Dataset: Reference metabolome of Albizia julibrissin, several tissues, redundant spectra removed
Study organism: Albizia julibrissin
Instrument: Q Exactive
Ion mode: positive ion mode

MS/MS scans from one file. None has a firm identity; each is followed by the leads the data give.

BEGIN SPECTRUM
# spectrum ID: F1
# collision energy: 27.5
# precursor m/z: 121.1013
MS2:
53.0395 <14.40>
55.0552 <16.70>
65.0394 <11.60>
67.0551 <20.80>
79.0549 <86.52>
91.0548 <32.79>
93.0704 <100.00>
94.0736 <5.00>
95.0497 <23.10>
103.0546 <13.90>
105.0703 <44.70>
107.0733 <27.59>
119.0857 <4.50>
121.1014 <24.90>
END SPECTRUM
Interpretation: Ion formula probably C9H13+. This spectrum alone may not be enough to confirm it. Estimated probability 0.84.
Peak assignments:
121.1014 C9H13+ (precursor)
105.0703 C8H9+
93.0704 C7H9+
91.0548 C7H7+
79.0549 C6H7+
67.0551 C5H7+
65.0394 C5H5+
55.0552 C4H7+
53.0395 C4H5+

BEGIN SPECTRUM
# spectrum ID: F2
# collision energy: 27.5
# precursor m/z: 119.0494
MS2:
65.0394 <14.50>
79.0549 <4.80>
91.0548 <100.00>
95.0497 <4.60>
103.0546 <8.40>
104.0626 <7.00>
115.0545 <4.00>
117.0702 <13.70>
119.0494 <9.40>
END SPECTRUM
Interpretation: Composition C8H7O+; not identified further. Estimated probability 1.00.
Chance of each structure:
30% Phenylacetic acid, O=C(O)Cc1ccccc1 as [M+H-H2O]+
4% 4-ethenylidenecyclohexa-2,5-dien-1-one, C=C=C1C=CC(=O)C=C1 as [M+H]+
66% other
Peak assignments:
119.0494 C8H7O+ (precursor)
91.0548 C7H7+
65.0394 C5H5+

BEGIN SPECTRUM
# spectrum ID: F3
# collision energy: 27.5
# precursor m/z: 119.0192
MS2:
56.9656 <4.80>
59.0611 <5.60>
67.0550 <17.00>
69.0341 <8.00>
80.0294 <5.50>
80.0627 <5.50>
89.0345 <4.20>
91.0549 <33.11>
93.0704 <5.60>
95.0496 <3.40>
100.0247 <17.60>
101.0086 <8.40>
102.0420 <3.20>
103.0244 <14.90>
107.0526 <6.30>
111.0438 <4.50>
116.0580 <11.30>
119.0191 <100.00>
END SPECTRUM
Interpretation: Losses from the precursor: H2O to 101.0086.

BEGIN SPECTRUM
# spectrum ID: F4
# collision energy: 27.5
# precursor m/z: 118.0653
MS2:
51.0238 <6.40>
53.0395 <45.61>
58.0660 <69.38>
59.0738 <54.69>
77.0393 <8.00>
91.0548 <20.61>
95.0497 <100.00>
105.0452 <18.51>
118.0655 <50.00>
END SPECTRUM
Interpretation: Composition C8H8N+; not identified further.

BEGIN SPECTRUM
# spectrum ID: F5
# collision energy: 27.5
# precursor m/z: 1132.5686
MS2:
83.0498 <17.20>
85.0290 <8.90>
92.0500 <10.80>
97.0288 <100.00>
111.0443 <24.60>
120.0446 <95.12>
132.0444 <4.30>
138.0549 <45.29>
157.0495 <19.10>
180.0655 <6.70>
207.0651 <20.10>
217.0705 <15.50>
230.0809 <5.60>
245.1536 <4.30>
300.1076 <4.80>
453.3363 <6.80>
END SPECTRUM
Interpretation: Small ions: 157.0495 C7H9O4+, 138.0549 C7H8NO2+, 111.0443 C6H7O2+, 97.0288 C5H5O2+, 92.0500 C6H6N+, 85.0290 C4H5O2+.

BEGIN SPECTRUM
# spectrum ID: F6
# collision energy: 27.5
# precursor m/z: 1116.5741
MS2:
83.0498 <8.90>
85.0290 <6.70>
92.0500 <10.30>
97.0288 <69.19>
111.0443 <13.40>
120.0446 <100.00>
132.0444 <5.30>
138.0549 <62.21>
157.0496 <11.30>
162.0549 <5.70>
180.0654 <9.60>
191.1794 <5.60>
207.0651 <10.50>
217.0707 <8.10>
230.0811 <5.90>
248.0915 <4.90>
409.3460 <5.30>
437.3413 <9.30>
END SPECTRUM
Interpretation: Small ions: 157.0496 C7H9O4+, 138.0549 C7H8NO2+, 111.0443 C6H7O2+, 97.0288 C5H5O2+, 92.0500 C6H6N+.

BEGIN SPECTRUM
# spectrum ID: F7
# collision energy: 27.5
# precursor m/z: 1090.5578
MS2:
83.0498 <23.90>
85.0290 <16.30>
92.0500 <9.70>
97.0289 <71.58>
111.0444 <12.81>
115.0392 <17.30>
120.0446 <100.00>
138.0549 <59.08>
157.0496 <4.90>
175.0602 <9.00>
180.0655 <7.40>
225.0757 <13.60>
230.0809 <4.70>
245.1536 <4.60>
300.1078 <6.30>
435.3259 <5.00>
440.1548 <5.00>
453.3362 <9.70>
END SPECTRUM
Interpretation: Ion formula probably C56H84NO20+. Likely class: Prenol lipids. Estimated probability 0.79.
Peak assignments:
453.3362 C30H45O3+
440.1548 C20H26NO10+
435.3259 C30H43O2+
300.1078 C13H18NO7+
245.1536 C16H21O2+
230.0809 C13H12NO3+
225.0757 C11H13O5+
180.0655 C9H10NO3+
175.0602 C7H11O5+
157.0496 C7H9O4+
138.0549 C7H8NO2+
120.0446 C7H6NO+
115.0392 C5H7O3+
111.0444 C6H7O2+
97.0289 C5H5O2+
92.0500 C6H6N+
85.0290 C4H5O2+
83.0498 C5H7O+

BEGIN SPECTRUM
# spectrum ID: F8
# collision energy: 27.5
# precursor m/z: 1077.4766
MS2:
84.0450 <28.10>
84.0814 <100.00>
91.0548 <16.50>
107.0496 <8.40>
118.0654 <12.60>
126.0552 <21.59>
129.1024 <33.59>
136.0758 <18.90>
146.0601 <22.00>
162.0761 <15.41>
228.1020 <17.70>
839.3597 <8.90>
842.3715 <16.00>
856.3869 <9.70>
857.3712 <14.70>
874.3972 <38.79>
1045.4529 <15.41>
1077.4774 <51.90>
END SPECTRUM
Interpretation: Losses from the precursor: CH4O to 1045.4529, C8H13NO5 to 874.3972. Small ions: 162.0761 C6H12NO4+, 136.0758 C8H10NO+, 129.1024 C6H13N2O+, 126.0552 C6H8NO2+, 118.0654 C8H8N+, 107.0496 C7H7O+, 91.0548 C7H7+. Commonly read as 136.0758 (tyrosine immonium), 91.0548 (benzyl or tropylium), though other structures fit.

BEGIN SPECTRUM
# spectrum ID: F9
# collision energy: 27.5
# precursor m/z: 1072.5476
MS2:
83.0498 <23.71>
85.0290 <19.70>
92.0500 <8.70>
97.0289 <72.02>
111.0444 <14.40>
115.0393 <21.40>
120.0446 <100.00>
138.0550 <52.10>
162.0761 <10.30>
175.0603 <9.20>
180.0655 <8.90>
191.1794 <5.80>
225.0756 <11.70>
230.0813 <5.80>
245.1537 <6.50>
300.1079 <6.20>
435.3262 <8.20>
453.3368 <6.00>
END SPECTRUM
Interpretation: Small ions: 162.0761 C6H12NO4+, 138.0550 C7H8NO2+, 115.0393 C5H7O3+, 111.0444 C6H7O2+, 97.0289 C5H5O2+, 92.0500 C6H6N+.

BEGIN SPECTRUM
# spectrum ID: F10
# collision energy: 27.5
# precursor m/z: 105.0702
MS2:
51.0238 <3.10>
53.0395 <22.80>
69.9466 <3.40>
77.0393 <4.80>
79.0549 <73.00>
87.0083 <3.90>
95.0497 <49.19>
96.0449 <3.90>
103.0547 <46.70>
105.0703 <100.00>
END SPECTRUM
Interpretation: Composition C8H9+; not identified further.

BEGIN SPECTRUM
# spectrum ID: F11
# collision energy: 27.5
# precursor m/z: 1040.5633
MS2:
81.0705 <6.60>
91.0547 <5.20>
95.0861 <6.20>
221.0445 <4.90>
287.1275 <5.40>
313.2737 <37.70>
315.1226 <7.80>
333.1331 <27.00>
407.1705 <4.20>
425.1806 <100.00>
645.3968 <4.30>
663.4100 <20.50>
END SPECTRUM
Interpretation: Small ions: 95.0861 C7H11+, 91.0547 C7H7+.

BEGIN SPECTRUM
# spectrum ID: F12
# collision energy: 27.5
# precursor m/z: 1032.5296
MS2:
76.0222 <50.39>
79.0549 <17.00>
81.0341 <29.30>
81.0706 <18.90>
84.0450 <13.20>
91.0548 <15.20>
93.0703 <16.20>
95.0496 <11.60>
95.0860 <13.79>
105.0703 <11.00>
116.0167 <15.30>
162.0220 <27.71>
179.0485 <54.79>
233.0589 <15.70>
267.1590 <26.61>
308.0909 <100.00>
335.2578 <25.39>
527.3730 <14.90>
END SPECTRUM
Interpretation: Small ions: 105.0703 C8H9+, 95.0860 C7H11+, 95.0496 C6H7O+, 93.0703 C7H9+.

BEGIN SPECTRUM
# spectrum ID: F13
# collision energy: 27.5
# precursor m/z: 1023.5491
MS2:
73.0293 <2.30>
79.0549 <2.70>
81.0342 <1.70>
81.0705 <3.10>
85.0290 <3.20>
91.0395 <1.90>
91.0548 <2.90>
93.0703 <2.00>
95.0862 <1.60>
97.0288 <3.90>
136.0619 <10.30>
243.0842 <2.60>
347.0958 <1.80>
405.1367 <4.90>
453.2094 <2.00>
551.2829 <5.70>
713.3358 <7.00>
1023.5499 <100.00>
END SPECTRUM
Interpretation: C51H84NaO19+; most likely C51H84O19 as [M+Na]+. No structure assigned. Estimated probability 0.76.
Peak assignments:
1023.5499 C51H84NaO19+ (precursor)
713.3358 C33H54NaO15+
453.2094 C21H34NaO9+
405.1367 C15H26NaO11+
347.0958 C12H20NaO10+
243.0842 C9H16NaO6+
97.0288 C5H5O2+
95.0862 C7H11+
93.0703 C7H9+
91.0548 C7H7+
91.0395 C3H7O3+
85.0290 C4H5O2+
81.0705 C6H9+
81.0342 C5H5O+
79.0549 C6H7+
73.0293 C3H5O2+

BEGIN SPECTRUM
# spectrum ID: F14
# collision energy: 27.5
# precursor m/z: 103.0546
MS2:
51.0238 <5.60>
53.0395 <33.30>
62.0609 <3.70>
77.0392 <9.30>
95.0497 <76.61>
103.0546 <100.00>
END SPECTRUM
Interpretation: Ion formula probably C8H7+. This spectrum alone may not be enough to confirm it.

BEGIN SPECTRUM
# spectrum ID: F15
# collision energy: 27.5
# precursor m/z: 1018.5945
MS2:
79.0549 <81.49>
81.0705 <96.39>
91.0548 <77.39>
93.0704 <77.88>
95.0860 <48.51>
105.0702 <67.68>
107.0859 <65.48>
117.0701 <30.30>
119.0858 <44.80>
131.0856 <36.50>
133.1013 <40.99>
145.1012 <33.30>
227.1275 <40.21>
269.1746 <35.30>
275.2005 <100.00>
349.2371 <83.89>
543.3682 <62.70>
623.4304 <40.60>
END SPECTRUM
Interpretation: Ion formula probably C51H88NO19+. Estimated probability 0.56.
Peak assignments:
349.2371 C21H33O4+
275.2005 C18H27O2+
269.1746 C15H25O4+
227.1275 C12H19O4+
145.1012 C11H13+
133.1013 C10H13+
131.0856 C10H11+
119.0858 C9H11+
117.0701 C9H9+
107.0859 C8H11+
105.0702 C8H9+
95.0860 C7H11+
93.0704 C7H9+
91.0548 C7H7+
81.0705 C6H9+
79.0549 C6H7+
